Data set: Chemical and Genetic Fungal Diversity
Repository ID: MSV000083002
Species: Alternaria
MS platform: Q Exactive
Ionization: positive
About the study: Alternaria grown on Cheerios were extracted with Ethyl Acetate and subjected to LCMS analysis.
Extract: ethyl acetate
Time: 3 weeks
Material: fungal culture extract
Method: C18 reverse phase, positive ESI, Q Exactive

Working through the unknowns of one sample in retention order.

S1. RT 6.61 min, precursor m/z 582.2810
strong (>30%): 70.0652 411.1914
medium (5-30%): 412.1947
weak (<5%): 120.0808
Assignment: Tentative composition C31H40N3O8+. This ion alone may not settle the call. Confidence 0.85.
Annotated peaks: m/z 70.0652 C4H8N+; m/z 120.0808 C8H10N+; m/z 411.1914 C23H27N2O5+

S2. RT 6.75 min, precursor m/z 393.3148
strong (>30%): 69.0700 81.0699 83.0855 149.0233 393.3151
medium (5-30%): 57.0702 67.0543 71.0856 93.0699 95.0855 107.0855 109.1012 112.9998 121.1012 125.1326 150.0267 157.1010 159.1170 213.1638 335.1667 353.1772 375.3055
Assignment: C28H41O+; most likely C28H44O3 as [M+H-2H2O]+. No structure assigned. Likely class: Steroids and steroid derivatives. Confidence 0.80.
Annotated peaks: m/z 57.0702 C4H9+; m/z 67.0543 C5H7+; m/z 69.0700 C5H9+; m/z 71.0856 C5H11+; m/z 81.0699 C6H9+; m/z 83.0855 C6H11+; m/z 93.0699 C7H9+; m/z 95.0855 C7H11+; m/z 107.0855 C8H11+; m/z 109.1012 C8H13+; m/z 121.1012 C9H13+; m/z 125.1326 C9H17+; m/z 157.1010 C12H13+; m/z 159.1170 C12H15+; m/z 213.1638 C16H21+; m/z 375.3055 C28H39+ (loss of H2O); m/z 393.3151 precursor

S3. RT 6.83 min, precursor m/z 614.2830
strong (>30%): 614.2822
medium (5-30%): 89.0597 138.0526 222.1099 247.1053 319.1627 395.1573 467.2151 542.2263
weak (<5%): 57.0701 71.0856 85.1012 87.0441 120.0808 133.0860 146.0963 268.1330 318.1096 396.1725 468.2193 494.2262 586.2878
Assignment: Neutral losses: CO to 586.2878. Small ions: 146.0963 C10H12N+, 133.0860 C6H13O3+, 120.0808 C8H10N+, 89.0597 C4H9O2+, 87.0441 C4H7O2+, 85.1012 C6H13+, 71.0856 C5H11+, 57.0701 C4H9+.

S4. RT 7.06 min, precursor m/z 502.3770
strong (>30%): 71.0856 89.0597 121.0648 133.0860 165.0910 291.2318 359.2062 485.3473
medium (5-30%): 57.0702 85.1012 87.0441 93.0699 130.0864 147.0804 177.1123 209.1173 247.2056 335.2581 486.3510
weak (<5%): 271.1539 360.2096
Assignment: Small ions: 133.0860 C6H13O3+, 130.0864 C6H12NO2+, 121.0648 C8H9O+, 93.0699 C7H9+, 89.0597 C4H9O2+, 87.0441 C4H7O2+, 85.1012 C6H13+, 71.0856 C5H11+, 57.0702 C4H9+.

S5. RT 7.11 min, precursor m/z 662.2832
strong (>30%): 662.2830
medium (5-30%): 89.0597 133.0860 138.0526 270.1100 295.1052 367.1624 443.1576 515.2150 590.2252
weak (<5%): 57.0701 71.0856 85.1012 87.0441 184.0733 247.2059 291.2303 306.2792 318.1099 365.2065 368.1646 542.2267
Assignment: Small ions: 133.0860 C6H13O3+, 89.0597 C4H9O2+, 87.0441 C4H7O2+, 85.1012 C6H13+, 71.0856 C5H11+, 57.0701 C4H9+.

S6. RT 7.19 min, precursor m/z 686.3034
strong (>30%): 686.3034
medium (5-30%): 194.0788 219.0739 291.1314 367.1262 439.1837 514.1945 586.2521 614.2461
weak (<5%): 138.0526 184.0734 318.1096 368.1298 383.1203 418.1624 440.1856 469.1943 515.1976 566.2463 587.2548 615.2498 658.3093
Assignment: Formula candidates: C36H45N3NaO9+ 0.25.

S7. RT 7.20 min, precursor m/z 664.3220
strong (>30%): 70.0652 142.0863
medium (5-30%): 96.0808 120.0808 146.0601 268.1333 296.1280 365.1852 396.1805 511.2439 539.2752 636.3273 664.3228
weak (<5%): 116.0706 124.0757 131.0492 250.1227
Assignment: Formula candidates: C36H46N3O9+ 0.08. Neutral losses: CO to 636.3273. Small ions: 142.0863 C7H12NO2+, 120.0808 C8H10N+, 96.0808 C6H10N+, 70.0652 C4H8N+.

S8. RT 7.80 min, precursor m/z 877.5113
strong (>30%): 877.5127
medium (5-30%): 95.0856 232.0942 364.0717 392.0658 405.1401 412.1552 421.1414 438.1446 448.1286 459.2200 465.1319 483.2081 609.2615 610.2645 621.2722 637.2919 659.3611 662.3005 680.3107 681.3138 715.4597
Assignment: Neutral losses: C6H10O5 to 715.4597. Small ions: 95.0856 C7H11+.

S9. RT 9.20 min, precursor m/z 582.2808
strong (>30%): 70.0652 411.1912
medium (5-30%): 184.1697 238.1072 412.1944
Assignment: Tentative composition C31H40N3O8+. This ion alone may not settle the call. Confidence 0.87.
Annotated peaks: m/z 70.0652 C4H8N+; m/z 184.1697 C11H22NO+; m/z 238.1072 C12H16NO4+; m/z 411.1912 C23H27N2O5+

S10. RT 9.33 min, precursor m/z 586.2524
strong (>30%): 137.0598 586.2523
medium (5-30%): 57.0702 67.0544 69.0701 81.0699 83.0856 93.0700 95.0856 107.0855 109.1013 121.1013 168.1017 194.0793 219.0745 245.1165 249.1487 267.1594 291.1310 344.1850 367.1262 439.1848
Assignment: C31H37N3NaO7+; most likely C31H37N3O7 as [M+Na]+. No structure assigned. Likely class: Peptidomimetics. This ion alone may not settle the call. Confidence 0.90.
Annotated peaks: m/z 57.0702 C4H9+; m/z 67.0544 C5H7+; m/z 69.0701 C5H9+; m/z 81.0699 C6H9+; m/z 83.0856 C6H11+; m/z 93.0700 C7H9+; m/z 95.0856 C7H11+; m/z 107.0855 C8H11+; m/z 109.1013 C8H13+; m/z 121.1013 C9H13+; m/z 137.0598 C8H9O2+; m/z 168.1017 C9H14NO2+; m/z 194.0793 C8H13NNaO3+; m/z 219.0745 C9H12N2NaO3+; m/z 245.1165 C15H17O3+; m/z 249.1487 C15H21O3+; m/z 267.1594 C15H23O4+; m/z 291.1310 C13H20N2NaO4+; m/z 344.1850 C20H26NO4+; m/z 367.1262 C18H20N2NaO5+; m/z 439.1848 C22H28N2NaO6+; m/z 586.2523 precursor

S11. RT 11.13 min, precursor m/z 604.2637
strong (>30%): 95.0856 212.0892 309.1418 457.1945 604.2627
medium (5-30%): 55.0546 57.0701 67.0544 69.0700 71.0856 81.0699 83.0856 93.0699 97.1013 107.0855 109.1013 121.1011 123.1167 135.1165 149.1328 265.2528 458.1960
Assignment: Small ions: 149.1328 C11H17+, 135.1165 C10H15+, 123.1167 C9H15+, 121.1011 C9H13+, 109.1013 C8H13+, 107.0855 C8H11+, 97.1013 C7H13+, 95.0856 C7H11+, 93.0699 C7H9+, 83.0856 C6H11+, 81.0699 C6H9+, 71.0856 C5H11+, 69.0700 C5H9+, 67.0544 C5H7+, 57.0701 C4H9+, 55.0546 C4H7+.

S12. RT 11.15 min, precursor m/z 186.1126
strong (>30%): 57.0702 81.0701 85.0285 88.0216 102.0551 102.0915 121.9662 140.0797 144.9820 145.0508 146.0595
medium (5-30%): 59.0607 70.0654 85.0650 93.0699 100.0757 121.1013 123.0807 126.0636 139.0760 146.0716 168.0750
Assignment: C9H16NO3+; most likely C9H15NO3 as [M+H]+. No structure assigned. Confidence 0.76.
Annotated peaks: m/z 57.0702 C4H9+; m/z 70.0654 C4H8N+; m/z 81.0701 C6H9+; m/z 85.0285 C4H5O2+; m/z 85.0650 C5H9O+; m/z 93.0699 C7H9+ (loss of C2H7NO3); m/z 100.0757 C5H10NO+ (loss of C4H6O2); m/z 102.0551 C4H8NO2+ (loss of C5H8O); m/z 102.0915 C5H12NO+ (loss of C4H4O2); m/z 123.0807 C8H11O+ (loss of CH5NO2); m/z 139.0760 C8H11O2+ (loss of CH5NO)

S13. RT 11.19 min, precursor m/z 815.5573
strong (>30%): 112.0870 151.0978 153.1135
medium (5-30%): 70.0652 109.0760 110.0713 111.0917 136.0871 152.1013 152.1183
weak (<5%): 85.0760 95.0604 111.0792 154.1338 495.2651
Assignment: Small ions: 153.1135 C7H13N4+, 152.1183 C8H14N3+, 151.0978 C7H11N4+, 136.0871 C7H10N3+, 112.0870 C5H10N3+, 111.0917 C6H11N2+, 110.0713 C5H8N3+, 109.0760 C6H9N2+, 70.0652 C4H8N+.

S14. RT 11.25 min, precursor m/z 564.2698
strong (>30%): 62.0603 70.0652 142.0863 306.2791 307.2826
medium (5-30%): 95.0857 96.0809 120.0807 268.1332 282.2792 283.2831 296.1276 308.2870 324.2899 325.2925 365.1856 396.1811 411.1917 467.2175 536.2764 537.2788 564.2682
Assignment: Neutral losses: CO to 536.2764. Small ions: 142.0863 C7H12NO2+, 120.0807 C8H10N+, 96.0809 C6H10N+, 95.0857 C7H11+, 70.0652 C4H8N+, 62.0603 C2H8NO+.

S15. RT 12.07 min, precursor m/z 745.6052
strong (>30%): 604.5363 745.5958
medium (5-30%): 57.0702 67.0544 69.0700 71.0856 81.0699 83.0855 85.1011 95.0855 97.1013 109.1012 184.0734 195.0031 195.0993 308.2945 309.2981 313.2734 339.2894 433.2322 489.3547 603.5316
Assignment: Small ions: 109.1012 C8H13+, 97.1013 C7H13+, 95.0855 C7H11+, 85.1011 C6H13+, 83.0855 C6H11+, 81.0699 C6H9+, 71.0856 C5H11+, 69.0700 C5H9+, 67.0544 C5H7+, 57.0702 C4H9+.
